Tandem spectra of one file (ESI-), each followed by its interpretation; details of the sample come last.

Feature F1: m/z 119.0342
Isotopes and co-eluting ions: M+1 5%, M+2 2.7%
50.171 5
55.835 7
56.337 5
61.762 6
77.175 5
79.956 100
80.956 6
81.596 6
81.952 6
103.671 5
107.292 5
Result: Ion formula probably C4H7O4-. A better scan would help confirm this. Much of the strong signal is not assigned to this ion. Elutes at 333 s. Energy setting: 30.

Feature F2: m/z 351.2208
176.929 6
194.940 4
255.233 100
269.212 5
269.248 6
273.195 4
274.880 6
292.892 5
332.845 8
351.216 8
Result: Tentative formulas, best first: C17H35O5S- 0.12. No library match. Elutes at 337 s. Energy setting: 30.

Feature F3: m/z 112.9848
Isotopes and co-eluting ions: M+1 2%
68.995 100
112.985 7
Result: Likely Trifluoroacetic acid, O=C(O)C(F)(F)F (C2HF3O2, [M-H]-). Class: Carboxylic acids and derivatives. A better scan would help confirm this. Confidence 0.77. Elutes at 339 s. Energy setting: 30.
Peak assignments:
- 112.985 precursor
- 68.995 CF3- (loss of CO2)
Candidates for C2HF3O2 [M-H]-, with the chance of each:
- Trifluoroacetic acid, O=C(O)C(F)(F)F: 77%
- other: 23%

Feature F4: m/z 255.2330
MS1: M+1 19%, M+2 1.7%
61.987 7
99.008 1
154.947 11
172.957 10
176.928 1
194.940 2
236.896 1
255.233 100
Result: Ion formula C16H31O2-; adduct and structure open. A better scan would help confirm this. Elutes at 342 s. Energy setting: 30.

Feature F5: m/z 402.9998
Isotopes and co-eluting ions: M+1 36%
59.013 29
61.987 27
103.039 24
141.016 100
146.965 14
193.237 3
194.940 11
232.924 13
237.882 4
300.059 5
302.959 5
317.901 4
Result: Probably not a sample metabolite as such: salt cluster ion, C8H15O12PNa3-. Confidence 0.92. Elutes at 345 s. Energy setting: 30.

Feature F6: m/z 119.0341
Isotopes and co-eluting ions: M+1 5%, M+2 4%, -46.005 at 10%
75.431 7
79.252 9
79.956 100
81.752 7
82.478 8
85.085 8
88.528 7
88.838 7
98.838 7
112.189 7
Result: Ion formula probably C4H7O4-. A better scan would help confirm this. Much of the strong signal is not assigned to this ion. Elutes at 346 s. Energy setting: 30.

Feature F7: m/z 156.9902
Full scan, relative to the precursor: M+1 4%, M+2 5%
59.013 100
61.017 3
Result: Neutral losses: H3PO4 to 59.013. No formula scored well. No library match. Elutes at 348 s. Energy setting: 30.

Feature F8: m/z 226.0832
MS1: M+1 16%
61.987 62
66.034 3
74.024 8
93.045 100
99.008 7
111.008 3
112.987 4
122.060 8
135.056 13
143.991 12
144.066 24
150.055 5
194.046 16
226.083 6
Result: Ion formula probably C9H12N3O4-. This spectrum alone may not be enough to confirm it. Confidence 0.78. Elutes at 349 s. Energy setting: 30.
Peak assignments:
- 226.083 precursor
- 150.055 C8H8NO2- (loss of CH4N2O2)
- 144.066 C6H10NO3- (loss of C3H2N2O)
- 135.056 C7H7N2O- (loss of C2H5NO3)
- 122.060 C7H8NO-
- 99.008 C4H3O3-
- 93.045 C5H5N2-
- 74.024 C2H4NO2-

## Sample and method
Source: Mus musculus
MS platform: Thermo Q Exactive HF-X Orbitrap
Run details: method: HILIC negative mode; treatment: fasting 18 h; genotype: hepatic Pptc7 knockout; material: Liver; extract: acetonitrile/methanol/water 4/4/2; chromatography: HILIC; Merck ZIC-HILIC (2.1x100 mm, 3.5 μm)
Title: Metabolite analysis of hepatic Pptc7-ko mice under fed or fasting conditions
